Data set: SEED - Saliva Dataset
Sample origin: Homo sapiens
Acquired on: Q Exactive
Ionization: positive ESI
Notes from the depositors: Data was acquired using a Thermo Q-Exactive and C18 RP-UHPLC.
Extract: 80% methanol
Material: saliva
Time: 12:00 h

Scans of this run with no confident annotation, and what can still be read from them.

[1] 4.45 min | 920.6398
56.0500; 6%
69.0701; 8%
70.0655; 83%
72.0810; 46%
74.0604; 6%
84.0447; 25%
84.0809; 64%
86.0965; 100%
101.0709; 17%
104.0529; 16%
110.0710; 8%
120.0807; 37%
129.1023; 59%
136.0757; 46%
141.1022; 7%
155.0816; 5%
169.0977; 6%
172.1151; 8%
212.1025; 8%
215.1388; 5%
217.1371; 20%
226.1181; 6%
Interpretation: By mass alone: 136.0757 C8H10NO+, 129.1023 C6H13N2O+, 120.0807 C8H10N+, 86.0965 C5H12N+, 84.0809 C5H10N+, 84.0447 C4H6NO+, 72.0810 C4H10N+, 70.0655 C4H8N+. Often a marker: 136.0757 (tyrosine immonium), 120.0807 (phenylalanine immonium), 86.0965 (leucine or isoleucine immonium); isomers are possible.

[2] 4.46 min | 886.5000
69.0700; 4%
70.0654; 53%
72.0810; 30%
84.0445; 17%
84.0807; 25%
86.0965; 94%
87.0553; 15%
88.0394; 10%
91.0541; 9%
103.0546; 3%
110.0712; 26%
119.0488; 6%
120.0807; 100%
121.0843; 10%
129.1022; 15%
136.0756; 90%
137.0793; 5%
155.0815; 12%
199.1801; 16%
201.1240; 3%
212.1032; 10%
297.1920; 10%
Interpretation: By mass alone: 136.0756 C8H10NO+, 120.0807 C8H10N+, 110.0712 C5H8N3+, 86.0965 C5H12N+, 84.0807 C5H10N+, 84.0445 C4H6NO+, 72.0810 C4H10N+, 70.0654 C4H8N+. Often a marker: 136.0756 (tyrosine immonium), 120.0807 (phenylalanine immonium), 110.0712 (histidine immonium); isomers are possible.

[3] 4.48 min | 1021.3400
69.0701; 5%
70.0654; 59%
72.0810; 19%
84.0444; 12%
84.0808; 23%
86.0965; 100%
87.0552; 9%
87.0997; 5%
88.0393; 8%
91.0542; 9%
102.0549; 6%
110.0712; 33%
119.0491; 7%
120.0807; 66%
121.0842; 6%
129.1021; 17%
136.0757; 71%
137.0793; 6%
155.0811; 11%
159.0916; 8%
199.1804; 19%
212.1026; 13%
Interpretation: By mass alone: 136.0757 C8H10NO+, 129.1021 C6H13N2O+, 120.0807 C8H10N+, 110.0712 C5H8N3+, 86.0965 C5H12N+, 84.0808 C5H10N+, 72.0810 C4H10N+, 70.0654 C4H8N+. Often a marker: 136.0757 (tyrosine immonium), 120.0807 (phenylalanine immonium), 110.0712 (histidine immonium); isomers are possible.

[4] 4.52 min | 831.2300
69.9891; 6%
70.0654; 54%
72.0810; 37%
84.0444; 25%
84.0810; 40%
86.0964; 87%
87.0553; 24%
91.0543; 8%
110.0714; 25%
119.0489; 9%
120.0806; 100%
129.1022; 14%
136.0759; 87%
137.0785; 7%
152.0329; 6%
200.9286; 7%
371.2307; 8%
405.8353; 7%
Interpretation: By mass alone: 136.0759 C8H10NO+, 120.0806 C8H10N+, 110.0714 C5H8N3+, 86.0964 C5H12N+, 84.0810 C5H10N+, 84.0444 C4H6NO+, 72.0810 C4H10N+, 70.0654 C4H8N+. Often a marker: 136.0759 (tyrosine immonium), 120.0806 (phenylalanine immonium), 110.0714 (histidine immonium); isomers are possible.

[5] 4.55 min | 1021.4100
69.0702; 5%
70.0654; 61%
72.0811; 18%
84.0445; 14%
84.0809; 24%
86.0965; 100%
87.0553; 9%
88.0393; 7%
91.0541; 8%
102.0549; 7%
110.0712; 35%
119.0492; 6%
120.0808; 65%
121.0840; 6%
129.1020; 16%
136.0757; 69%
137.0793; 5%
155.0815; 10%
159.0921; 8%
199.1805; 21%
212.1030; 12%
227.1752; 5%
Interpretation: By mass alone: 136.0757 C8H10NO+, 129.1020 C6H13N2O+, 120.0808 C8H10N+, 110.0712 C5H8N3+, 86.0965 C5H12N+, 84.0809 C5H10N+, 72.0811 C4H10N+, 70.0654 C4H8N+. Often a marker: 136.0757 (tyrosine immonium), 120.0808 (phenylalanine immonium), 110.0712 (histidine immonium); isomers are possible.

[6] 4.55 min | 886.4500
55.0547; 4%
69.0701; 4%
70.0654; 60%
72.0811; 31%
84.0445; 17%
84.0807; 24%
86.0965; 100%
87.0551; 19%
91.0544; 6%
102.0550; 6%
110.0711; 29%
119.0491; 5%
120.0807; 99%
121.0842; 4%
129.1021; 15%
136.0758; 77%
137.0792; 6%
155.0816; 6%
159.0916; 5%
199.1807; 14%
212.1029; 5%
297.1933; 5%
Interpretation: By mass alone: 136.0758 C8H10NO+, 120.0807 C8H10N+, 110.0711 C5H8N3+, 87.0551 C3H7N2O+, 86.0965 C5H12N+, 84.0807 C5H10N+, 72.0811 C4H10N+, 70.0654 C4H8N+. Often a marker: 136.0758 (tyrosine immonium), 120.0807 (phenylalanine immonium), 110.0711 (histidine immonium); isomers are possible.

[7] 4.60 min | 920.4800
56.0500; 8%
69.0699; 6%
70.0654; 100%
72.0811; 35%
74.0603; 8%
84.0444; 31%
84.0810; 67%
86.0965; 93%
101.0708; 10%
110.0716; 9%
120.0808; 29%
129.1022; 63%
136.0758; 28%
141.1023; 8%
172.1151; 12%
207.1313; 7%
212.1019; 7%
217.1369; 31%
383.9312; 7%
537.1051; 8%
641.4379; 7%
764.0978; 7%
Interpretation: By mass alone: 136.0758 C8H10NO+, 129.1022 C6H13N2O+, 120.0808 C8H10N+, 86.0965 C5H12N+, 84.0810 C5H10N+, 84.0444 C4H6NO+, 72.0811 C4H10N+, 70.0654 C4H8N+. Often a marker: 136.0758 (tyrosine immonium), 120.0808 (phenylalanine immonium), 86.0965 (leucine or isoleucine immonium); isomers are possible.

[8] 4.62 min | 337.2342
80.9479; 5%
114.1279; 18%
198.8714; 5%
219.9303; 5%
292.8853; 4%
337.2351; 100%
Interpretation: Composition C18H34NaO4+; not identified further. This ion alone may not settle the call.

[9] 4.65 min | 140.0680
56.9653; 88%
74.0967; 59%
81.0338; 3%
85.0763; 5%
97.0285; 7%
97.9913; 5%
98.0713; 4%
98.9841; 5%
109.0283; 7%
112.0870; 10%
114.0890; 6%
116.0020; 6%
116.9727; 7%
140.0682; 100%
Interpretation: No confident match or formula.

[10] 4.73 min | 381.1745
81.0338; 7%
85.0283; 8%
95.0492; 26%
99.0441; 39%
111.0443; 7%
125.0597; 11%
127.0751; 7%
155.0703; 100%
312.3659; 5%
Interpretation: Likely formula C16H28O10 ([M+H]+, ion C16H29O10+).

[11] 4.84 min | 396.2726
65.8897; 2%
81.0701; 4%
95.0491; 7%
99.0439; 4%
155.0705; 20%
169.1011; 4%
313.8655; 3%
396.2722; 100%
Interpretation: Best ion formula, uncertain: C20H39NNaO5+. This ion alone may not settle the call.

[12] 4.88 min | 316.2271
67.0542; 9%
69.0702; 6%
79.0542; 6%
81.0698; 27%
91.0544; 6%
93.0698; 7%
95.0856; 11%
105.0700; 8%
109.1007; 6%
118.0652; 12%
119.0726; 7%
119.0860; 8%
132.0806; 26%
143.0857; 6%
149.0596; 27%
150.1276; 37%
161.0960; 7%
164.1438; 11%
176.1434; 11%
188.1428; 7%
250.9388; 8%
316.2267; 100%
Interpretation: Peaks explained: 176.1434 C12H18N+, 150.1276 C10H16N+, 149.0596 C9H9O2+, 132.0806 C9H10N+, 118.0652 C8H8N+, 81.0698 C6H9+. Best ion formula, uncertain: C20H30NO2+.

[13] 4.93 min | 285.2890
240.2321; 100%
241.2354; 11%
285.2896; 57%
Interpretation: Mass differences fit C2H7N to 240.2321. Likely N-[3-(Dimethylamino)propyl]dodecanamide, CCCCCCCCCCCC(=O)NCCCN(C)C or a close isomer (C17H36N2O, [M+H]+). Likely class: Fatty Acyls.
Chance of each structure for C17H36N2O [M+H]+: N-[3-(Dimethylamino)propyl]dodecanamide, CCCCCCCCCCCC(=O)NCCCN(C)C: 0.90 | other: 0.10

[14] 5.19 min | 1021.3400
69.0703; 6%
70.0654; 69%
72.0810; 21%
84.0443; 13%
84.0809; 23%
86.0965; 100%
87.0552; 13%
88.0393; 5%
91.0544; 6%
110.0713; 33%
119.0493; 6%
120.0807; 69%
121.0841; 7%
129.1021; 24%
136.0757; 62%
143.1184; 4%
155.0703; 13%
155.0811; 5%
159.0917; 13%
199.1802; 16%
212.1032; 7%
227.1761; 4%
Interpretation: By mass alone: 136.0757 C8H10NO+, 129.1021 C6H13N2O+, 120.0807 C8H10N+, 110.0713 C5H8N3+, 86.0965 C5H12N+, 84.0809 C5H10N+, 72.0810 C4H10N+, 70.0654 C4H8N+. Often a marker: 136.0757 (tyrosine immonium), 120.0807 (phenylalanine immonium), 110.0713 (histidine immonium); isomers are possible.

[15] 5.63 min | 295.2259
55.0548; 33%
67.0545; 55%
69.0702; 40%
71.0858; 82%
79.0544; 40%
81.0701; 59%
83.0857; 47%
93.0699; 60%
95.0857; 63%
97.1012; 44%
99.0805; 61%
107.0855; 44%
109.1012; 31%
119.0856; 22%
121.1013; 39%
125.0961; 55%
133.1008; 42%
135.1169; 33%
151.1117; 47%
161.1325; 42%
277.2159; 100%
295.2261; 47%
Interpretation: Mass differences fit H2O to 277.2159. Likely formula C18H30O3 ([M+H]+, ion C18H31O3+). Likely class: Fatty Acyls.
